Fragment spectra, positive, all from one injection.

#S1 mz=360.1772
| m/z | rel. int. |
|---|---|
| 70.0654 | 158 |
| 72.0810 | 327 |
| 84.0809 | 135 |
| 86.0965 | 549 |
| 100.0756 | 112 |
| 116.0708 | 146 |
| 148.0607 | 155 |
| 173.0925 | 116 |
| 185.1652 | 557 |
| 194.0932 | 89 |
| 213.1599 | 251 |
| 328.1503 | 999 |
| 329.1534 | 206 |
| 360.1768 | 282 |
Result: Precursor loses CH4O to 328.1503. Small ions: 173.0925 C7H13N2O3+, 148.0607 C5H10NO4+, 116.0708 C5H10NO2+, 100.0756 C5H10NO+, 86.0965 C5H12N+, 84.0809 C5H10N+, 72.0810 C4H10N+, 70.0654 C4H8N+. Ranked ion formulas (unconfirmed): C15H26N3O7+ (95% of fragment height). RT = 49 s

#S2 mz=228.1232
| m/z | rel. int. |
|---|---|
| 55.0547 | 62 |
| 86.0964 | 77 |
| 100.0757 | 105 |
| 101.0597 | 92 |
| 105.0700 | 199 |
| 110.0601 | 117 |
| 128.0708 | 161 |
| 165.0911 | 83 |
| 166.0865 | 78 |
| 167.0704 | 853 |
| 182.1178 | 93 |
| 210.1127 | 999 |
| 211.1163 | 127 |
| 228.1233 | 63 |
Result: The ion is C11H18NO4+. This scan alone may not settle the call. RT = 102 s.
Assigned peaks: 55.0547 C4H7+ (C7H11NO4 lost); 86.0964 C5H12N+ (C6H6O4 lost); 100.0757 C5H10NO+ (C6H8O3 lost); 101.0597 C5H9O2+ (C6H9NO2 lost); 105.0700 C8H9+ (C3H9NO4 lost); 110.0601 C6H8NO+ (C5H10O3 lost); 128.0708 C6H10NO2+ (C5H8O2 lost); 165.0911 C10H13O2+ (CH5NO2 lost); 166.0865 C9H12NO2+ (C2H6O2 lost); 167.0704 C9H11O3+ (C2H7NO lost); 182.1178 C10H16NO2+ (CH2O2 lost); 210.1127 C11H16NO3+ (H2O lost); 228.1233 C11H18NO4+ (precursor)

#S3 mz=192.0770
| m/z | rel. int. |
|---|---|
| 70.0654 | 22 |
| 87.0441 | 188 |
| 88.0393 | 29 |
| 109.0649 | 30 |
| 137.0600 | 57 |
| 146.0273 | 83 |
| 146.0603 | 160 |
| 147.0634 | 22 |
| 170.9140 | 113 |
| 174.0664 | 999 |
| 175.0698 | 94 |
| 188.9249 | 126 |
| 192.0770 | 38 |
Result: Best ion formula, uncertain: C9H10N3O2+. RT = 42 s.
Assigned peaks: 87.0441 C4H7O2+ (C5H3N3 lost); 137.0600 C8H9O2+ (CHN3 lost); 174.0664 C9H8N3O+ (H2O lost); 192.0770 C9H10N3O2+ (precursor)

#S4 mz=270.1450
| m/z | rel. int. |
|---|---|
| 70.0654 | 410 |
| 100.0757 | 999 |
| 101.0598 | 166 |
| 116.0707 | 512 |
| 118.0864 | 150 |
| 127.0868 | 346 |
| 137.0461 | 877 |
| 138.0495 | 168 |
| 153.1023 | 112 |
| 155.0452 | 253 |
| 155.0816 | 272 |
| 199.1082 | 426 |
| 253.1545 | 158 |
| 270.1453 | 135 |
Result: Likely formula C12H19N3O4 ([M+H]+, ion C12H20N3O4+). RT = 24 s.
Possible structures for C12H19N3O4 [M+H]+ (probability): Pro-Gly-Pro, O=C(NCC(=O)N1CCCC1C(=O)O)C1CCCN1 (12%); Gly-Pro-Pro, NCC(=O)N1CCCC1C(=O)N1CCCC1C(=O)O (7%); CC=C(NC(=O)C(C)N)C(=O)N1CCCC1C(=O)O (in silico) (4%); none of these (77%)
Assigned peaks: 70.0654 C4H8N+; 100.0757 C5H10NO+ (C7H10N2O3 lost); 101.0598 C5H9O2+ (C7H11N3O2 lost); 116.0707 C5H10NO2+ (C7H10N2O2 lost); 118.0864 C5H12NO2+ (C7H8N2O2 lost); 127.0868 C6H11N2O+ (C6H9NO3 lost); 153.1023 C8H13N2O+ (C4H7NO3 lost); 155.0452 C6H7N2O3+ (C6H13NO lost); 155.0816 C7H11N2O2+ (C5H9NO2 lost); 199.1082 C9H15N2O3+ (C3H5NO lost); 270.1453 C12H20N3O4+ (precursor)

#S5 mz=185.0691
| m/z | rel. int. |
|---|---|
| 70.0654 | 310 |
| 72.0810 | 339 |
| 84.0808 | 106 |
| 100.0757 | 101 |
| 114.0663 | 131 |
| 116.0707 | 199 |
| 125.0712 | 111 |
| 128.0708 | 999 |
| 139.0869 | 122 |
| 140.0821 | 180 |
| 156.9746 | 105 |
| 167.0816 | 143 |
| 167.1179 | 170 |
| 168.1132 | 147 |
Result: Small ions: 128.0708 C6H10NO2+, 116.0707 C5H10NO2+, 72.0810 C4H10N+, 70.0654 C4H8N+. RT = 15 s

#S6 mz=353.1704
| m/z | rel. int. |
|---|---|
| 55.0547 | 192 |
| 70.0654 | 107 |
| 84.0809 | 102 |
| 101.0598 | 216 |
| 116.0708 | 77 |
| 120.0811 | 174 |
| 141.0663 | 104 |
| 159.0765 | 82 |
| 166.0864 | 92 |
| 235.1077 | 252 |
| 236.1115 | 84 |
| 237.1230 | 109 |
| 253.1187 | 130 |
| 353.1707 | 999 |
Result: Ranked ion formulas (unconfirmed): C17H25N2O6+ (92% of fragment height). Top candidate: [M+H]+ of C17H24N2O6. Under C17H25N2O6+: assigned ions: 253.1187 C12H17N2O4+, 237.1230 C12H17N2O3+, 235.1077 C12H15N2O3+, 166.0864 C9H12NO2+, 159.0765 C6H11N2O3+, 141.0663 C6H9N2O2+, 120.0811 C8H10N+, 116.0708 C5H10NO2+, 101.0598 C5H9O2+, 84.0809 C5H10N+, 70.0654 C4H8N+, 55.0547 C4H7+. RT = 97 s

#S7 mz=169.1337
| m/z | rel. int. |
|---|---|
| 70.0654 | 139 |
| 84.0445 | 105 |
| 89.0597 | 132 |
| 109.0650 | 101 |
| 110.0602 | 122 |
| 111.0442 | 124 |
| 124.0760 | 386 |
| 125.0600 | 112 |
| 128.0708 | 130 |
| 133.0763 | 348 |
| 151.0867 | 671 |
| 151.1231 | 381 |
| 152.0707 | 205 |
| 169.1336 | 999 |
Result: The ion is C9H17N2O+. RT = 28 s

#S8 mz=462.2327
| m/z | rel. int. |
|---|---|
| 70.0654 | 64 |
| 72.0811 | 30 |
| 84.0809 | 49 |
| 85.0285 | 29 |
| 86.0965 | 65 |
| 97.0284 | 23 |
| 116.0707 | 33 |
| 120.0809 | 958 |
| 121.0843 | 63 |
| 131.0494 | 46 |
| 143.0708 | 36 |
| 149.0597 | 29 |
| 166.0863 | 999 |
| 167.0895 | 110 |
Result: Ranked ion formulas (unconfirmed): C21H36NO10+ (89% of fragment height). Under C21H36NO10+: peaks explained: 166.0863 C9H12NO2+, 131.0494 C9H7O+. RT = 32 s

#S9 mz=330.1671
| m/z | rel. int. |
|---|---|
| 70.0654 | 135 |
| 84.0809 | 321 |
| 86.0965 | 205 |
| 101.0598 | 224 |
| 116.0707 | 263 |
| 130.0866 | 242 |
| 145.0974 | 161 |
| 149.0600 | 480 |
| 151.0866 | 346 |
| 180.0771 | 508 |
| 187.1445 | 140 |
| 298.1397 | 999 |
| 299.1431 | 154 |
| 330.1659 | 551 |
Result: Small ions: 151.0866 C8H11N2O+, 145.0974 C6H13N2O2+, 130.0866 C6H12NO2+, 116.0707 C5H10NO2+, 101.0598 C5H9O2+, 86.0965 C5H12N+, 84.0809 C5H10N+, 70.0654 C4H8N+. RT = 89 s

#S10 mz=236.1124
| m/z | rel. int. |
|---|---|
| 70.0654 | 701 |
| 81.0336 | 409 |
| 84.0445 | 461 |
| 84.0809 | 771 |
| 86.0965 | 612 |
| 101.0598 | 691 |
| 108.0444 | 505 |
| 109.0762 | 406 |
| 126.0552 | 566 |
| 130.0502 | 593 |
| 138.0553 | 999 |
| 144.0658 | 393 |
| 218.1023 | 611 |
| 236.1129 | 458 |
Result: Best ion formula, uncertain: C9H18NO6+. RT = 19 s.
Possible structures for C9H17NO6 [M+H]+ (probability): Methyl 2-acetamido-2-deoxy-glucopyranoside, COC1OC(CO)C(O)C(O)C1NC(C)=O (10%); COC1C(O)C(CO)OC(O)C1NC(C)=O (8%); none of these (82%)
Assigned peaks: 70.0654 C4H8N+ (C5H10O6 lost); 81.0336 C5H5O+ (C4H13NO5 lost); 84.0445 C4H6NO+ (C5H12O5 lost); 84.0809 C5H10N+ (C4H8O6 lost); 86.0965 C5H12N+ (C4H6O6 lost); 101.0598 C5H9O2+ (C4H9NO4 lost); 108.0444 C6H6NO+ (C3H12O5 lost); 126.0552 C6H8NO2+ (C3H10O4 lost); 130.0502 C5H8NO3+ (C4H10O3 lost); 138.0553 C7H8NO2+ (C2H10O4 lost); 144.0658 C6H10NO3+ (C3H8O3 lost); 218.1023 C9H16NO5+ (H2O lost); 236.1129 C9H18NO6+ (precursor)

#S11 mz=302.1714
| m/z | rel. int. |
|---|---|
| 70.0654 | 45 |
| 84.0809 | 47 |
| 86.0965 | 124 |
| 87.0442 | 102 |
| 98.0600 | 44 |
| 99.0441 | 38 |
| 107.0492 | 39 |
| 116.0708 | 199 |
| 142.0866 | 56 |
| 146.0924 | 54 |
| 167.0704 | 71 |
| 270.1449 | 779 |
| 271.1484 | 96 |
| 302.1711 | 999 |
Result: Best ion formula, uncertain: C13H24N3O5+. RT = 103 s.
Assigned peaks: 70.0654 C4H8N+; 84.0809 C5H10N+; 86.0965 C5H12N+; 87.0442 C4H7O2+; 98.0600 C5H8NO+; 99.0441 C5H7O2+; 107.0492 C7H7O+ (C6H17N3O4 lost); 116.0708 C5H10NO2+ (C8H14N2O3 lost); 142.0866 C7H12NO2+ (C6H12N2O3 lost); 146.0924 C5H12N3O2+ (C8H12O3 lost); 167.0704 C9H11O3+ (C4H13N3O2 lost); 270.1449 C12H20N3O4+ (CH4O lost); 302.1711 C13H24N3O5+ (precursor)

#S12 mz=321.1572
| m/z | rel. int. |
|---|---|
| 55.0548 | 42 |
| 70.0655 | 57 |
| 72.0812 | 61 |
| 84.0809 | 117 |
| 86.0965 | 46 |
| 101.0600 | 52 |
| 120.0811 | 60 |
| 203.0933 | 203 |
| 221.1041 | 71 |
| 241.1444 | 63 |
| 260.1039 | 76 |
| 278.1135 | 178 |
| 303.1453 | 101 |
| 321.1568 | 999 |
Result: Best ion formula, uncertain: C15H21N4O4+. This scan alone may not settle the call. RT = 103 s.
Assigned peaks: 55.0548 C4H7+; 70.0655 C4H8N+; 72.0812 C4H10N+; 84.0809 C5H10N+; 86.0965 C5H12N+; 101.0600 C5H9O2+; 120.0811 C8H10N+; 203.0933 C10H11N4O+ (C5H10O3 lost); 221.1041 C10H13N4O2+ (C5H8O2 lost); 260.1039 C13H14N3O3+ (C2H7NO lost); 278.1135 C13H16N3O4+ (C2H5N lost); 303.1453 C15H19N4O3+ (H2O lost); 321.1568 C15H21N4O4+ (precursor)

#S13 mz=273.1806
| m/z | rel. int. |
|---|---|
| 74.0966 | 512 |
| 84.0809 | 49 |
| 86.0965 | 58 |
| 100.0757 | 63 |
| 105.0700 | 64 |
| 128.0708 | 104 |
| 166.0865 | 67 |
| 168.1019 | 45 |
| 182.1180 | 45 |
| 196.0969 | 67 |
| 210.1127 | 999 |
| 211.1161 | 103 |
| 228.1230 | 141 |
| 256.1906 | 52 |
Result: Best ion formula, uncertain: C13H25N2O4+. RT = 94 s.
Assigned peaks: 74.0966 C4H12N+ (C9H13NO4 lost); 84.0809 C5H10N+ (C8H15NO4 lost); 86.0965 C5H12N+ (C8H13NO4 lost); 100.0757 C5H10NO+ (C8H15NO3 lost); 105.0700 C8H9+ (C5H16N2O4 lost); 128.0708 C6H10NO2+ (C7H15NO2 lost); 168.1019 C9H14NO2+ (C4H11NO2 lost); 182.1180 C10H16NO2+ (C3H9NO2 lost); 196.0969 C10H14NO3+ (C3H11NO lost); 210.1127 C11H16NO3+ (C2H9NO lost); 228.1230 C11H18NO4+ (C2H7N lost)

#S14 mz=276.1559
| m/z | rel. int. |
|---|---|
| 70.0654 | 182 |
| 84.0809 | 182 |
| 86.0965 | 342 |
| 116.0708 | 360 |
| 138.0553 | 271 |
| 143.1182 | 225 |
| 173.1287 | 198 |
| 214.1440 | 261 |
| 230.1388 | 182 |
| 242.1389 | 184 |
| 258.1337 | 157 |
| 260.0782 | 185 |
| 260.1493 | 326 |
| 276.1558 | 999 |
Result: Small ions: 173.1287 C8H17N2O2+, 143.1182 C7H15N2O+, 138.0553 C7H8NO2+, 116.0708 C5H10NO2+, 86.0965 C5H12N+, 84.0809 C5H10N+, 70.0654 C4H8N+. RT = 28 s

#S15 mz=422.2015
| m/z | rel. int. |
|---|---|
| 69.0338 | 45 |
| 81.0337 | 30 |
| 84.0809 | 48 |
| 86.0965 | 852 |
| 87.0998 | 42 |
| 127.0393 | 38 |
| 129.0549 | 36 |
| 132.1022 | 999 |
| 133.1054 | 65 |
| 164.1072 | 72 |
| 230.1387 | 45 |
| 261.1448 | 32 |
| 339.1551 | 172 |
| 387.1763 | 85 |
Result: Small ions: 164.1072 C10H14NO+, 132.1022 C6H14NO2+, 86.0965 C5H12N+. RT = 25 s

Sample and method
Organism: Homo sapiens
Mass spectrometer: Q Exactive
Study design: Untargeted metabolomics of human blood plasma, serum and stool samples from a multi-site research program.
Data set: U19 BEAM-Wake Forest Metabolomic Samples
